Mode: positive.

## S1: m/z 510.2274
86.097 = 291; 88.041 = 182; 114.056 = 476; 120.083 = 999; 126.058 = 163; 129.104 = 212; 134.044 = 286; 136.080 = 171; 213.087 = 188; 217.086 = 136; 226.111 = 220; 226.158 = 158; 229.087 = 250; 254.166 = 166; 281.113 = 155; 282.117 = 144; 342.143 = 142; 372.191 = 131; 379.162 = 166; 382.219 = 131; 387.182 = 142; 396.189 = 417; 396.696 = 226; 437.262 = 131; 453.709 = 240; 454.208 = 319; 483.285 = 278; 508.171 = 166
Fragments with one fitting formula: 114.056 C5H8NO2+, 88.041 C3H6NO2+, 86.097 C5H12N+. Commonly read as 86.097 (leucine or isoleucine immonium), though other structures fit. No confident formula. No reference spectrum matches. Eluted at 107 s.

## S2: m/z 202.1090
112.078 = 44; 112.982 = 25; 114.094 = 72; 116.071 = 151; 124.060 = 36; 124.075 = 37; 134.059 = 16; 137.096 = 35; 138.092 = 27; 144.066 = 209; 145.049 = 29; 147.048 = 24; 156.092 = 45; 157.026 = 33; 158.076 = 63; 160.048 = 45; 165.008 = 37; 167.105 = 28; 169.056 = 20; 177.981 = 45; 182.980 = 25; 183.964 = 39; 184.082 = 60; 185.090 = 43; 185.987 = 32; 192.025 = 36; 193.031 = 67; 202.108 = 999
Precursor loses CH2O2 + H2O to 138.092. The ion is C9H16NO4+. This scan alone may not settle the call. Eluted at 109 s.

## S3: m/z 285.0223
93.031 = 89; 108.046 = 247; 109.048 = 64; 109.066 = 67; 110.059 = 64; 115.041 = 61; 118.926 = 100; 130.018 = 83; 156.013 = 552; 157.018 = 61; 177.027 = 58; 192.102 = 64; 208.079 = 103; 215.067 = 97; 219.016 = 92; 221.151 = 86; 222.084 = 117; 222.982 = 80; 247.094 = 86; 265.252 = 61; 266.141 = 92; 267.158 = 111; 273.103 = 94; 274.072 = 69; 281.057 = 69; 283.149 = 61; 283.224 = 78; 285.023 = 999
Tentatively Sulfaclozine, Nc1ccc(S(=O)(=O)Nc2cncc(Cl)n2)cc1 (C10H9ClN4O2S, [M+H]+). Eluted at 126 s.

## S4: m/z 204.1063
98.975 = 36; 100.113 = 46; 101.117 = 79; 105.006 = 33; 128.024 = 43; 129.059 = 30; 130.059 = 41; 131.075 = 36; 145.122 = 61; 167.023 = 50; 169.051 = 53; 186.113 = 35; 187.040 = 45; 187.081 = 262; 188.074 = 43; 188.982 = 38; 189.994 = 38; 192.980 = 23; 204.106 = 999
Precursor loses NH3 to 187.081. The ion is C9H18NO2S+. This scan alone may not settle the call. Eluted at 122 s.

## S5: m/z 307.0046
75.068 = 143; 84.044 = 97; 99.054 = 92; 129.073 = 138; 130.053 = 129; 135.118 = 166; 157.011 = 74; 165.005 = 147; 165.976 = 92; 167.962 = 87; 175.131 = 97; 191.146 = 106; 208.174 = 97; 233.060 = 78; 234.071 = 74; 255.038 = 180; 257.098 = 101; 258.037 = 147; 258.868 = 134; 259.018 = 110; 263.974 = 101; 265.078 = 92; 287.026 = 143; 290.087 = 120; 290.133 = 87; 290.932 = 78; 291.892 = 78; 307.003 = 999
Best ion formula, uncertain: C10H9ClN4NaO2S+. This ion alone may not settle the call. Eluted at 124 s.

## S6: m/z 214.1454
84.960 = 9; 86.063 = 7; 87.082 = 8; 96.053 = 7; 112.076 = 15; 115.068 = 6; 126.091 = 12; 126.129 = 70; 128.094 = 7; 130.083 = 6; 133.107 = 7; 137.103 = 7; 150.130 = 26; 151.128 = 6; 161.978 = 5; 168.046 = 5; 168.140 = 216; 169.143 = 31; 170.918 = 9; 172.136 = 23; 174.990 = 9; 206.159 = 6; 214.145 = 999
Precursor loses C2H2O to 172.136, CH2O2 to 168.140, CH2O2 + H2O to 150.130. C11H20NO3+; most likely C11H19NO3 as [M+H]+. No structure assigned. Class: Carboxylic acids and derivatives. This scan alone may not settle the call. Eluted at 150 s.
Candidates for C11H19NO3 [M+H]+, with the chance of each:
- 0.27 4-methyl-2-[[(Z)-4-oxopent-2-en-2-yl]amino]pentanoic acid, CC(=O)C=C(C)NC(CC(C)C)C(=O)O
- 0.03 CCC(C)C(NC(C)=CC(C)=O)C(=O)O (in silico)
- 0.70 not listed

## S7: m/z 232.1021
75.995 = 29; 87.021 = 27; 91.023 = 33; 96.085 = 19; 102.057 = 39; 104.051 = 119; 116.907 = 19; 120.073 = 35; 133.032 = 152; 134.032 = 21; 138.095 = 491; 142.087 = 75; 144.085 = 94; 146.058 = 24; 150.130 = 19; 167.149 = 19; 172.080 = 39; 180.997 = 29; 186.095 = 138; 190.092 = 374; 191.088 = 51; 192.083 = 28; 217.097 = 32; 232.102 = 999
Precursor loses C2H2O to 190.092. Best ion formula, uncertain: C10H18NO3S+. Class: Carboxylic acids and derivatives. Eluted at 135 s.
Candidates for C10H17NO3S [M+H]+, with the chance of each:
- 0.19 CSCCC(NC(C)=CC(C)=O)C(=O)O (in silico)
- 0.81 not listed

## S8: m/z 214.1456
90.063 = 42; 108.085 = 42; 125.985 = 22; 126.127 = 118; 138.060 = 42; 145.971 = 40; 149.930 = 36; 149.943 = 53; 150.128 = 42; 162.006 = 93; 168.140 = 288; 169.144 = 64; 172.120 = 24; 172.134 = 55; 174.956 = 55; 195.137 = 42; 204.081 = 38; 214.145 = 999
Precursor loses CH2O2 to 168.140. Best ion formula, uncertain: C11H20NO3+. This scan alone may not settle the call. Eluted at 151 s.

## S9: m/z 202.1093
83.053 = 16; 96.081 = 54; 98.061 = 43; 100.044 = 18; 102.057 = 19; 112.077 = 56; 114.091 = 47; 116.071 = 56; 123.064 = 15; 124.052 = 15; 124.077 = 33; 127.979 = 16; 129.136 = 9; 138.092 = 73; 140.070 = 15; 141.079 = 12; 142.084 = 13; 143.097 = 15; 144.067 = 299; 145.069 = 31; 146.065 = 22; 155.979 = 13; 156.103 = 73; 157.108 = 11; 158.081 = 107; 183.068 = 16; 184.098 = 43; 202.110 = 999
Precursor loses CH2O2 to 156.103. C9H16NO4+; most likely C9H15NO4 as [M+H]+. No structure assigned. Class: Carboxylic acids and derivatives. This scan alone may not settle the call. Eluted at 107 s.
Candidates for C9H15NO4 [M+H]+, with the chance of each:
- 0.16 CC(=O)CC(C)NC(C(C)=O)C(=O)O (in silico)
- 0.84 not listed

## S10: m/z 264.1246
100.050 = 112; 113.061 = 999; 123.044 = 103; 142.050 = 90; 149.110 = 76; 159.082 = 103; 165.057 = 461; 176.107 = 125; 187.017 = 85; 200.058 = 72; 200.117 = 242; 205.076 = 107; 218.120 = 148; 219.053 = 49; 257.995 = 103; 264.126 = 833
Precursor loses CH2O2 to 218.120. Best ion formula, uncertain: C14H18NO4+. This scan alone may not settle the call. Eluted at 128 s.

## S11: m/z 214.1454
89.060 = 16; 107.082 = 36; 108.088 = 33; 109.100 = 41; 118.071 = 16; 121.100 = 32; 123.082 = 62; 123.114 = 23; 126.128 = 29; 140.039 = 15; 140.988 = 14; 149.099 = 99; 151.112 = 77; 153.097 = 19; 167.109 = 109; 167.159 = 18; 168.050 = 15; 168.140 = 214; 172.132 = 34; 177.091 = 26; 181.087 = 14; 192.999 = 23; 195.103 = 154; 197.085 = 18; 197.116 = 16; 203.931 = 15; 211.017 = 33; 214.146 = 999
Precursor loses CH2O2 to 168.140, C3H9NO2 to 123.082. Best ion formula, uncertain: C11H20NO3+. Eluted at 148 s.

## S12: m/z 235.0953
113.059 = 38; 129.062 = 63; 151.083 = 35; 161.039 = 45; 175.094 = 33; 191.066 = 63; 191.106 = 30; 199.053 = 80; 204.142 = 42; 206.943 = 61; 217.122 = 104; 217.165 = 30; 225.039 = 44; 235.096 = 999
Precursor loses CO2 to 191.106. The ion is C11H16NaO4+. This ion alone may not settle the call. Eluted at 147 s.

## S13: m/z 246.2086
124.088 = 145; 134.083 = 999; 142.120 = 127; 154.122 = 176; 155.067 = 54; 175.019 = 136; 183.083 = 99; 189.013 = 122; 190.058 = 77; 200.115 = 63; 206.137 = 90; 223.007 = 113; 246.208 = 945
Tentative formulas, best first: C13H28NO3+ (score 0.08, explains 30%). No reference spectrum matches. Eluted at 149 s.

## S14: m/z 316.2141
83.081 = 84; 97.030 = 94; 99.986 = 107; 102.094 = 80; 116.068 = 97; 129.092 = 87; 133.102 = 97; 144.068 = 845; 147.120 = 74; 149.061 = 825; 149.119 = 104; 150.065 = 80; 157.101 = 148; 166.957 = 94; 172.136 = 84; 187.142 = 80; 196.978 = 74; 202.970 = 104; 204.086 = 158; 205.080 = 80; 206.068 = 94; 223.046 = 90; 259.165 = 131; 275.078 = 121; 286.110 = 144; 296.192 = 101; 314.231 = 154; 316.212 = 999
C16H30NO5+; most likely C16H29NO5 as [M+H]+. No structure assigned. This scan alone may not settle the call. Eluted at 152 s.

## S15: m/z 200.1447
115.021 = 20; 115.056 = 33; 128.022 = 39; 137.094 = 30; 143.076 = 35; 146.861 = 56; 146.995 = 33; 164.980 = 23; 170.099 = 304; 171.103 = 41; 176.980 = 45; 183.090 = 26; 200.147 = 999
Fragments with one fitting formula: 115.056 C9H7+. Tentative formulas, best first: C14H18N+ (score 0.62, explains 28%). If right, neutral C14H17N, [M+H]+. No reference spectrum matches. Eluted at 133 s.

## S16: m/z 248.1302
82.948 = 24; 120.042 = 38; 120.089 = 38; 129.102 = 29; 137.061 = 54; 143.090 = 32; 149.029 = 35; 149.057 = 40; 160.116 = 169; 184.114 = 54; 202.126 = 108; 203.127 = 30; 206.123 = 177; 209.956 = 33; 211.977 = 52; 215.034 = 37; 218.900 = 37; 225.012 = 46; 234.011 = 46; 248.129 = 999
Precursor loses CH2O2 to 202.126, CH2O2 + H2O to 184.114. Best ion formula, uncertain: C14H18NO3+. This scan alone may not settle the call. Eluted at 152 s.

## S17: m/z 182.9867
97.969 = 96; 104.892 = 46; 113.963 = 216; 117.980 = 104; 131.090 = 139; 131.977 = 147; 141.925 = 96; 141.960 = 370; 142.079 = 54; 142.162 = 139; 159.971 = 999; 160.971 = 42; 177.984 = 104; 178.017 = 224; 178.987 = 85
Reads as inorganic or metal-containing ion. Eluted at 118 s.

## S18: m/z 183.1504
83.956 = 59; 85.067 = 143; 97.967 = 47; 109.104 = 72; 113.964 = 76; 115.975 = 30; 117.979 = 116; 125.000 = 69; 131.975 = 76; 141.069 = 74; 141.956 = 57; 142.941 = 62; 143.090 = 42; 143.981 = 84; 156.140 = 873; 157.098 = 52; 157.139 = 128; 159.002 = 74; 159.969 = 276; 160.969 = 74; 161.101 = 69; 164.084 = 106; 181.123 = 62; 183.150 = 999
Precursor loses HCN to 156.140. C10H19N2O+; most likely C10H18N2O as [M+H]+. No structure assigned. This scan alone may not settle the call. Eluted at 142 s.

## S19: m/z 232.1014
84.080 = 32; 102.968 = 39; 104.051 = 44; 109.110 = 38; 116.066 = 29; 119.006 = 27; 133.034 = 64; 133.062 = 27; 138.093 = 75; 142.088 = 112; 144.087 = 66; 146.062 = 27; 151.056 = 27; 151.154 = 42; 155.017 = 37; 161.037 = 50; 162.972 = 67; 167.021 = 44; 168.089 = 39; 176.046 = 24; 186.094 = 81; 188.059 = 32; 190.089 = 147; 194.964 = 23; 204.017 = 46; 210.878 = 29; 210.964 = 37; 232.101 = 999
Best ion formula, uncertain: C10H18NO3S+. This scan alone may not settle the call. Eluted at 137 s.

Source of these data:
Organism: Mus musculus
Instrument: maXis
Material: fetal brain
Treatment: poly I:C, no Streptococcus
Title: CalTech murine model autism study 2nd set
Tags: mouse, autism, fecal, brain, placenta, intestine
